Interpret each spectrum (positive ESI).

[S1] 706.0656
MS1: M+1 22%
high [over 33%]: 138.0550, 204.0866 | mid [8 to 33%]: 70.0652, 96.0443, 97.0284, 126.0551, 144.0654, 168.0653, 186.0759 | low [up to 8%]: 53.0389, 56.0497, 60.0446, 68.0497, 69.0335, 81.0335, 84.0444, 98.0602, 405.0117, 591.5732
Low-mass fragments fit 168.0653 C8H10NO3+, 144.0654 C6H10NO3+, 138.0550 C7H8NO2+, 126.0551 C6H8NO2+, 98.0602 C5H8NO+, 97.0284 C5H5O2+, 96.0443 C5H6NO+, 84.0444 C4H6NO+, 81.0335 C5H5O+, 70.0652 C4H8N+, 69.0335 C4H5O+. No formula scored well. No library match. It comes off at 594 s. CE 57.

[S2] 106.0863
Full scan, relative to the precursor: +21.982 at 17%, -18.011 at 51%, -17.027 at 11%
high [over 33%]: 70.0653 [C4H8N+ (2 H2O lost)], 88.0757 [C4H10NO+ (H2O lost)], 106.0863 [C4H12NO2+ precursor] | mid [8 to 33%]: 57.2447 | low [up to 8%]: 53.3565, 56.2228, 69.3081, 85.6813
Likely Diethanolamine, OCCNCCO (C4H11NO2, [M+H]+). Likely class: Organonitrogen compounds. (p = 0.87). It comes off at 596 s. CE 57.
Candidates for C4H11NO2 [M+H]+, with the chance of each: 87% Diethanolamine, OCCNCCO | 13% not listed

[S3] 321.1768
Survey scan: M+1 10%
high [over 33%]: 84.0808 [C5H10N+], 321.1765 [C12H25N4O6+ precursor] | mid [8 to 33%]: 56.0496 [C3H6N+], 60.0446 [C2H6NO+], 102.0548 [C4H8NO2+], 129.1021 [C6H13N2O+], 130.0864 [C6H12NO2+], 147.1125 [C6H15N2O2+] | low [up to 8%]: 53.9778, 70.0649, 74.0599 [C3H8NO+], 80.8738, 84.0442 [C4H6NO+], 101.9075, 129.0658 [C5H9N2O2+], 147.0761 [C5H11N2O3+], 234.1433, 303.1689
Tentatively serylseryllysine, NCCCCC(NC(=O)C(CO)NC(=O)C(N)CO)C(=O)O or a related isomer (C12H24N4O6, [M+H]+). Likely class: Polypeptides. (p = 0.53). It comes off at 599 s. CE 57.
Candidates for C12H24N4O6 [M+H]+, with the chance of each: 53% serylseryllysine, NCCCCC(NC(=O)C(CO)NC(=O)C(N)CO)C(=O)O | 47% not listed

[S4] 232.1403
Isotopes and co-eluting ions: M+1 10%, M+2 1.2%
high [over 33%]: 70.0652 [C4H8N+], 232.1403 [C8H18N5O3+ precursor] | mid [8 to 33%]: 60.0558, 215.1137 [C8H15N4O3+ (NH3 lost)] | low [up to 8%]: 55.0545, 97.0760, 98.0601, 110.0601, 112.0871 [C5H10N3+], 115.0865, 116.0706, 142.0037, 156.0655, 157.1083, 158.0270, 158.0921, 159.0303, 172.1082, 173.0920 [C7H13N2O3+ (CH5N3 lost)], 175.1185, 198.0873, 215.0922
Tentatively Arginylglycine, N=C(N)NCCCC(N)C(=O)NCC(=O)O or a related isomer (C8H17N5O3, [M+H]+). Likely class: Carboxylic acids and derivatives. (p = 0.64). It comes off at 589 s. CE 57.
Candidates for C8H17N5O3 [M+H]+, with the chance of each: 64% Arginylglycine, N=C(N)NCCCC(N)C(=O)NCC(=O)O | 36% not listed

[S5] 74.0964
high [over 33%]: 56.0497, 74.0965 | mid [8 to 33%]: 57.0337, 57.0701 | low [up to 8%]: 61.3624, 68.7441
Ion formula probably C4H12N+. It comes off at 596 s. CE 57.

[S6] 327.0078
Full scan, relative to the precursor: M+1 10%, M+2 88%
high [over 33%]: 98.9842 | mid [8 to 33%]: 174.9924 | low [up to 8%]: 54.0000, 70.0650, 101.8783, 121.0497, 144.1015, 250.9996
Ion formula probably C9H19Cl3O4P+. (p = 0.80). It comes off at 599 s. CE 57.
Candidates for C9H18Cl3O4P [M+H]+, with the chance of each: 38% Tris(2-chloropropyl) phosphate, CC(Cl)COP(=O)(OCC(C)Cl)OCC(C)Cl | 17% Tris(1-chloro-2-propyl)phosphate, CC(CCl)OP(=O)(OC(C)CCl)OC(C)CCl | 6% bis(1-chloropropan-2-yl) 2-chloropropyl phosphate, CC(Cl)COP(=O)(OC(C)CCl)OC(C)CCl | 4% 1-chloropropan-2-yl bis(2-chloropropyl) phosphate, CC(Cl)COP(=O)(OCC(C)Cl)OC(C)CCl | 4% Tris(3-chloropropyl) phosphate, O=P(OCCCCl)(OCCCCl)OCCCCl | 31% not listed

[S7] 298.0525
high [over 33%]: 85.0396 [C3H5N2O+], 130.0500 [C5H8NO3+], 177.0326 [C5H9N2O3S+], 193.1085, 239.1136, 298.0528 [C8H16N3O5S2+ precursor] | mid [8 to 33%]: 55.0181 [C3H3O+], 58.9952 [C2H3S+], 74.0060 [C2H4NS+], 76.0216 [C2H6NS+], 81.0448 [C4H5N2+], 92.0164 [C2H6NOS+], 113.0347 [C4H5N2O2+], 121.0759 [C7H9N2+], 122.0272 [C3H8NO2S+], 131.0451 [C4H7N2O3+], 133.0761 [C8H9N2+], 165.0898, 166.0972, 178.0974, 194.0924, 235.0203 [C7H11N2O3S2+ (CH5NO2 lost)]
The ion is C8H16N3O5S2+. Likely class: Carboxylic acids and derivatives. (p = 0.94) The spectrum may be mixed. It comes off at 601 s. CE 57.

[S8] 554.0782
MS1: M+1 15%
high [over 33%]: 97.0284 [C5H5O2+] | mid [8 to 33%]: 405.0089 [C9H15N2O12P2+] | low [up to 8%]: 57.9912, 69.0336 [C4H5O+], 84.0811, 93.9601, 98.9852, 110.9244, 113.0348, 124.0851, 274.9719 [C5H9O9P2+], 292.9815, 303.1469, 310.0349
Likely formula C14H22N2O16P2 ([M+NH4]+, ion C14H26N3O16P2+). Likely class: Pyrimidine nucleotides. (p = 0.97). It comes off at 599 s. CE 57.
Candidates for C14H22N2O16P2 [M+NH4]+, with the chance of each: 30% UDP-xylose, O=c1nc(O)ccn1C1OC(COP(=O)(O)OP(=O)(O)OC2OCC(O)C(O)C2O)C(O)C1O | 7% O=c1ccn(C2OC(COP(=O)(O)OP(=O)(O)OC3OC(CO)C(O)C3O)C(O)C2O)c(=O)[nH]1 | 63% not listed

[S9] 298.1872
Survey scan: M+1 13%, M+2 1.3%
high [over 33%]: 193.1083 [C9H13N4O+], 239.1137 [C10H15N4O3+ (piece *C(CCc1nc(CC(N)C(=O)O)c[nH]1)C(N)=O)], 298.1871 [C13H24N5O3+ precursor] | mid [8 to 33%]: 81.0448 [C4H5N2+], 94.0526 [C5H6N2+•], 121.0760 [C7H9N2+], 133.0763 [C8H9N2+], 148.0866 [C8H10N3+], 165.0896 [C8H11N3O+•], 166.0973 [C8H12N3O+], 178.0974 [C9H12N3O+] | low [up to 8%]: 68.0495, 95.0605 [C5H7N2+], 107.0602, 120.0681, 122.0726, 122.0829, 136.0615, 161.0709, 176.0810, 194.0923 [C9H12N3O2+], 195.1234
Likely Diphthamide, C[N+](C)(C)C(CCc1nc(CC(N)C(=O)O)c[nH]1)C(N)=O (C13H24N5O3, [M]+). (p = 0.71). It comes off at 597 s. CE 57.
Candidates for C13H24N5O3 [M]+, with the chance of each: 71% Diphthamide, C[N+](C)(C)C(CCc1nc(CC(N)C(=O)O)c[nH]1)C(N)=O | 29% not listed

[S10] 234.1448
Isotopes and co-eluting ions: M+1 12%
high [over 33%]: 84.0808 [C5H10N+], 234.1447 [C9H20N3O4+ precursor] | mid [8 to 33%]: 56.0497 [C3H6N+], 60.0446 [C2H6NO+], 129.1023 [C6H13N2O+], 130.0863 [C6H12NO2+], 147.1128 [C6H15N2O2+ (C3H5NO2 lost)], 216.1343 [C9H18N3O3+ (H2O lost)] | low [up to 8%]: 55.0545, 67.0543, 73.0284, 101.1074 [C5H13N2+], 136.0478, 171.1126, 188.0917, 199.1075, 217.1189 [C9H17N2O4+ (NH3 lost)], 218.2040
Likely Seryl-lysine, NCCCCC(NC(=O)C(N)CO)C(=O)O or a close isomer (C9H19N3O4, [M+H]+). Likely class: Carboxylic acids and derivatives. (p = 0.78). It comes off at 592 s. CE 57.
Candidates for C9H19N3O4 [M+H]+, with the chance of each: 78% Seryl-lysine, NCCCCC(NC(=O)C(N)CO)C(=O)O | 22% not listed

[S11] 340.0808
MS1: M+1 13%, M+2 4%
high [over 33%]: 84.0445 [C4H6NO+], 85.0397 [C3H5N2O+], 131.0452 [C4H7N2O3+], 193.0277 [C5H9N2O4S+], 211.0378 [C5H11N2O5S+], 322.0713 [C10H16N3O7S+ (H2O lost)] | mid [8 to 33%]: 56.0497 [C3H6N+], 76.0390 [C2H6NO2+], 82.0651 [C5H8N+], 99.0549 [C4H7N2O+], 107.0602 [C6H7N2+], 109.0759 [C6H9N2+], 113.0345 [C4H5N2O2+], 130.0502 [C5H8NO3+], 153.0660 [C7H9N2O2+], 155.0811 [C7H11N2O2+], 181.0611 [C8H9N2O3+], 199.0719 [C8H11N2O4+], 247.0382 [C8H11N2O5S+ (C2H7NO3 lost)], 256.0918, 265.0488 [C8H13N2O6S+ (C2H5NO2 lost)], 340.0806 [C10H18N3O8S+ precursor]
Likely NC(CCC(=O)NC(CS(=O)O)C(=O)NCC(=O)O)C(=O)O or a close isomer (C10H17N3O8S, [M+H]+). Likely class: Carboxylic acids and derivatives. (p = 0.71). It comes off at 598 s. CE 57.
Candidates for C10H17N3O8S [M+H]+, with the chance of each: 71% NC(CCC(=O)NC(CS(=O)O)C(=O)NCC(=O)O)C(=O)O | 29% not listed

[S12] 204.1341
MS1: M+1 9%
high [over 33%]: 84.0808 [C5H10N+], 129.1022 [C6H13N2O+ (C2H5NO2 lost)] | mid [8 to 33%]: 130.0863 [C6H12NO2+ (C2H6N2O lost)], 147.1128 [C6H15N2O2+ (C2H3NO lost)], 204.1344 [C8H18N3O3+ precursor] | low [up to 8%]: 55.0543, 56.0497 [C3H6N+], 67.0544, 101.1073, 141.1023, 169.0968, 186.1238 [C8H16N3O2+ (H2O lost)], 187.1076 [C8H15N2O3+ (NH3 lost)]
Tentatively GK dipeptide, NCCCCC(NC(=O)CN)C(=O)O or a related isomer (C8H17N3O3, [M+H]+). Likely class: Carboxylic acids and derivatives. (p = 0.52). It comes off at 587 s. CE 57.
Candidates for C8H17N3O3 [M+H]+, with the chance of each: 52% GK dipeptide, NCCCCC(NC(=O)CN)C(=O)O | 10% lysylglycine, NCCCCC(N)C(=O)NCC(=O)O | 38% not listed

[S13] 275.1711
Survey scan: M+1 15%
high [over 33%]: 84.0445 [C4H6NO+], 84.0808 [C5H10N+], 257.1606 [C11H21N4O3+ (H2O lost)], 258.1448 [C11H20N3O4+ (NH3 lost)], 275.1710 [C11H23N4O4+ precursor] | mid [8 to 33%]: 56.0497 [C3H6N+], 83.0605 [C4H7N2+], 129.0659 [C5H9N2O2+], 129.1021 [C6H13N2O+], 130.0861 [C6H12NO2+] | low [up to 8%]: 55.8952, 64.0056, 101.0713, 101.1072, 102.0550, 112.9997, 147.0767, 147.1130 [C6H15N2O2+], 157.0968, 239.1502 [C11H19N4O2+ (2 H2O lost)], 240.1342 [C11H18N3O3+ (H2O + NH3 lost)]
Tentatively Gln-Lys, NCCCCC(NC(=O)C(N)CCC(N)=O)C(=O)O or a related isomer (C11H22N4O4, [M+H]+). Likely class: Carboxylic acids and derivatives. (p = 0.67). It comes off at 590 s. CE 57.
Candidates for C11H22N4O4 [M+H]+, with the chance of each: 67% Gln-Lys, NCCCCC(NC(=O)C(N)CCC(N)=O)C(=O)O | 33% not listed

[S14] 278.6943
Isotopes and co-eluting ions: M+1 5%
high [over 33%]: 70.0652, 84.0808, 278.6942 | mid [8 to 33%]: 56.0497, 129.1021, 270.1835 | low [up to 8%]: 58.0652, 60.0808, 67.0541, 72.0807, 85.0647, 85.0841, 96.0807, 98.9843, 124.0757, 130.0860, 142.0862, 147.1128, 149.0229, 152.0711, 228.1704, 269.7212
Reads as multiply charged ion. Another ion of the same compound would help confirm this. (p = 0.90). It comes off at 588 s. CE 57.

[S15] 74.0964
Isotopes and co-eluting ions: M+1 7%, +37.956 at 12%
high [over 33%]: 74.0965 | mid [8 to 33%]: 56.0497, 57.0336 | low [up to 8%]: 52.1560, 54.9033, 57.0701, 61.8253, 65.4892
Ion formula probably C4H12N+. It comes off at 602 s. CE 57.

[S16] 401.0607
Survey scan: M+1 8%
high [over 33%]: 98.9842 [H4O4P+], 155.0104 [C3H8O5P+] | mid [8 to 33%]: 211.0365 [C6H12O6P+], 229.0471 [C6H14O7P+], 247.0581 [C6H16O8P+] | low [up to 8%]: 57.0338 [C3H5O+], 70.0652, 137.0002, 156.8424, 173.0212 [C3H10O6P+], 186.9755, 222.9534, 234.9764 [C3H9O8P2+], 291.0027 [C6H13O9P2+], 309.0129, 383.0492
[M+H]+ of C9H22O13P2; best candidate, uncertain: bis(glycerophospho)glycerol, O=P(O)(OCC(O)CO)OCC(O)COP(=O)(O)OCC(O)CO. Likely class: Organic phosphoric acids and derivatives. (p = 0.63). It comes off at 589 s. CE 57.
Candidates for C9H22O13P2 [M+H]+, with the chance of each: 63% bis(glycerophospho)glycerol, O=P(O)(OCC(O)CO)OCC(O)COP(=O)(O)OCC(O)CO | 8% O=P(O)(OCC(O)CO)OP(=O)(OCC(O)CO)OCC(O)CO | 29% not listed

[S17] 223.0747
high [over 33%]: 88.0216 [C3H6NS+], 134.0270 [C4H8NO2S+ (C3H7NO2 lost)] | mid [8 to 33%]: 56.0496 [C3H6N+], 223.0749 [C7H15N2O4S+ precursor] | low [up to 8%]: 61.0109, 70.0652 [C4H8N+], 81.0449, 104.8976
Likely Cystathionine, NC(CCSCC(N)C(=O)O)C(=O)O (C7H14N2O4S, [M+H]+). Likely class: Carboxylic acids and derivatives. (p = 0.90). It comes off at 590 s. CE 57.
Candidates for C7H14N2O4S [M+H]+, with the chance of each: 90% Cystathionine, NC(CCSCC(N)C(=O)O)C(=O)O | 10% not listed

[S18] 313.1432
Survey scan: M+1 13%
high [over 33%]: 91.0543 [C7H7+] | mid [8 to 33%]: 65.0387 [C5H5+], 149.0233 [C8H5O3+] | low [up to 8%]: 94.9079, 162.8281, 217.2713, 305.2010
Likely Benzyl butyl phthalate, CCCCOC(=O)c1ccccc1C(=O)OCc1ccccc1 or a close isomer (C19H20O4, [M+H]+). Likely class: Benzene and substituted derivatives. (p = 0.84). It comes off at 596 s. CE 57.
Candidates for C19H20O4 [M+H]+, with the chance of each: 84% Benzyl butyl phthalate, CCCCOC(=O)c1ccccc1C(=O)OCc1ccccc1 | 16% not listed

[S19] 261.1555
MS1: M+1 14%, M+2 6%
high [over 33%]: 84.0808 [C5H10N+], 98.9842, 129.1022 [C6H13N2O+], 261.1556 [C10H21N4O4+ precursor] | mid [8 to 33%]: 56.0496 [C3H6N+], 85.0284 [C4H5O2+], 127.0393 [C6H7O3+], 147.1127 [C6H15N2O2+], 226.1187 [C10H16N3O3+ (H2O + NH3 lost)], 244.1296 [C10H18N3O4+ (NH3 lost)] | low [up to 8%]: 69.0335 [C4H5O+], 70.0289 [C3H4NO+], 81.0334 [C5H5O+], 87.0551 [C3H7N2O+], 88.0390, 97.0283, 101.1078, 104.9031, 109.0280 [C6H5O2+], 130.0862 [C6H12NO2+], 145.0494, 209.0923
Tentatively Asparaginyl-Lysine, NCCCCC(NC(=O)C(N)CC(N)=O)C(=O)O or a related isomer (C10H20N4O4, [M+H]+). Likely class: Carboxylic acids and derivatives. (p = 0.50). It comes off at 593 s. CE 57.
Candidates for C10H20N4O4 [M+H]+, with the chance of each: 50% Asparaginyl-Lysine, NCCCCC(NC(=O)C(N)CC(N)=O)C(=O)O | 5% Lys-Asn, NCCCCC(N)C(=O)NC(CC(N)=O)C(=O)O | 45% not listed

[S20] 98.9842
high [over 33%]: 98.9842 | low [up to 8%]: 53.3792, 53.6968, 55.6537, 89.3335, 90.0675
The ion is H4O4P+. May be an in-source fragment. It comes off at 588 s. CE 57.

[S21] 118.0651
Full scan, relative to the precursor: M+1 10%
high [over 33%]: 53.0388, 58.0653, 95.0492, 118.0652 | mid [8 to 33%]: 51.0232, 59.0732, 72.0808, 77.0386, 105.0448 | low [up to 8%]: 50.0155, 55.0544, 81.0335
The ion is C8H8N+. It comes off at 591 s. CE 57.

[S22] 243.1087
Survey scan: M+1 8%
high [over 33%]: 98.9841, 110.0713 [C5H8N3+], 156.0767 [C6H10N3O2+ (C3H5NO2 lost)], 225.0979 [C9H13N4O3+ (H2O lost)], 243.1087 [C9H15N4O4+ precursor] | mid [8 to 33%]: 60.0445 [C2H6NO+], 69.0335 [C4H5O+], 83.0603 [C4H7N2+], 85.0283 [C4H5O2+], 93.0448 [C5H5N2+], 95.0603 [C5H7N2+], 109.0285 [C6H5O2+], 127.0391 [C6H7O3+] | low [up to 8%]: 56.0497 [C3H6N+], 81.0333 [C5H5O+], 81.0449 [C4H5N2+], 82.0523, 84.0807, 122.0709 [C6H8N3+], 152.0816 [C7H10N3O+ (C2H5NO3 lost)], 197.1033, 208.0721
The ion is C9H15N4O4+. Likely class: Carboxylic acids and derivatives. (p = 1.00). It comes off at 588 s. CE 57.

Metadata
Organism: Homo sapiens
Acquired on: Thermo Q Exactive HF hybrid Orbitrap
Time: 4 days
Strain: A549
Treatment: mock infection (DMEM only)
Material: A549 cells
This injection: genotype: Human
Data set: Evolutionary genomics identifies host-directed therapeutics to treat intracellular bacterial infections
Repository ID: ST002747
